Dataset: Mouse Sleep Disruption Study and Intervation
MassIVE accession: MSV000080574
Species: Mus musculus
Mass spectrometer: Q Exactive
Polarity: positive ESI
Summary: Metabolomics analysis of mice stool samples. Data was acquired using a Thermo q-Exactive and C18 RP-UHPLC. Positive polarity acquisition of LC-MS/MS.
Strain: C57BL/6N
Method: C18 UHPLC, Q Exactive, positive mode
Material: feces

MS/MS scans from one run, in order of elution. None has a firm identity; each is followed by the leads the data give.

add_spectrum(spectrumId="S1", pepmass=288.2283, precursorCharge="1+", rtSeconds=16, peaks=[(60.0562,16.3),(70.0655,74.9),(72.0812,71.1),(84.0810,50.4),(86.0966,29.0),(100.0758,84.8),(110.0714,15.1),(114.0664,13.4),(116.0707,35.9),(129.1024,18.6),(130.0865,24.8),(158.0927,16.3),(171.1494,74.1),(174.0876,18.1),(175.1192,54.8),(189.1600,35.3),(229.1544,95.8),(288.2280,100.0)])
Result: Tentative composition C14H30N3O3+.
Assigned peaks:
- m/z 288.2280 precursor
- m/z 229.1544 C11H21N2O3+ (loss of C3H9N)
- m/z 189.1600 C9H21N2O2+ (loss of C5H9NO)
- m/z 174.0876 C6H12N3O3+ (loss of C8H18)
- m/z 171.1494 C9H19N2O+ (loss of C5H11NO2)
- m/z 158.0927 C6H12N3O2+ (loss of C8H18O)
- m/z 130.0865 C6H12NO2+ (loss of C8H18N2O)
- m/z 116.0707 C5H10NO2+ (loss of C9H20N2O)
- m/z 114.0664 C4H8N3O+ (loss of C10H22O2)
- m/z 110.0714 C5H8N3+ (loss of C9H22O3)
- m/z 100.0758 C5H10NO+ (loss of C9H20N2O2)
- m/z 86.0966 C5H12N+
- m/z 84.0810 C5H10N+
- m/z 72.0812 C4H10N+
- m/z 70.0655 C4H8N+

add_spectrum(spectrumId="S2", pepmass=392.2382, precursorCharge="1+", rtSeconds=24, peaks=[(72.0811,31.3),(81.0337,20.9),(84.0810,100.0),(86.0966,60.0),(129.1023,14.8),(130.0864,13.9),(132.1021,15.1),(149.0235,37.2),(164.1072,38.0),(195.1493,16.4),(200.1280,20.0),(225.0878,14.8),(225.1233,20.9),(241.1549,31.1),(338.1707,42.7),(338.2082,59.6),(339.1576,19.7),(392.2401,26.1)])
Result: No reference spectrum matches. Formula: undetermined. Neutral losses: 3 H2O to 338.2082. Fragments with one fitting formula: 86.0966 C5H12N+, 84.0810 C5H10N+, 81.0337 C5H5O+, 72.0811 C4H10N+. Possible markers: 86.0966 (leucine or isoleucine immonium), 84.0810 (lysine or pipecolate immonium).

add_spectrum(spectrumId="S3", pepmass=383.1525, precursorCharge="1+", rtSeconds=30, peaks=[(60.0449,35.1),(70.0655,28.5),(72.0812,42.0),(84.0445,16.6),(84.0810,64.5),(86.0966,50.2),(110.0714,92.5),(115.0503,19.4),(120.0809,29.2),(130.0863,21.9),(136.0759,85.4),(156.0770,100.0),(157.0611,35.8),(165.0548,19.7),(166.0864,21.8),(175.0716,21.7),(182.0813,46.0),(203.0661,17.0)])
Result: C14H24N4NaO7+; most likely C14H24N4O7 as [M+Na]+. No structure assigned. Another ion of the same compound would help confirm this.
Assigned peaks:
- m/z 203.0661 C7H11N2O5+ (loss of C7H13N2NaO2)
- m/z 182.0813 C9H12NO3+
- m/z 175.0716 C6H11N2O4+
- m/z 166.0864 C9H12NO2+
- m/z 165.0548 C9H9O3+
- m/z 157.0611 C6H9N2O3+
- m/z 156.0770 C6H10N3O2+
- m/z 136.0759 C8H10NO+
- m/z 130.0863 C6H12NO2+
- m/z 115.0503 C4H7N2O2+
- m/z 110.0714 C5H8N3+
- m/z 86.0966 C5H12N+
- m/z 84.0810 C5H10N+
- m/z 84.0445 C4H6NO+
- m/z 72.0812 C4H10N+
- m/z 70.0655 C4H8N+
- m/z 60.0449 C2H6NO+
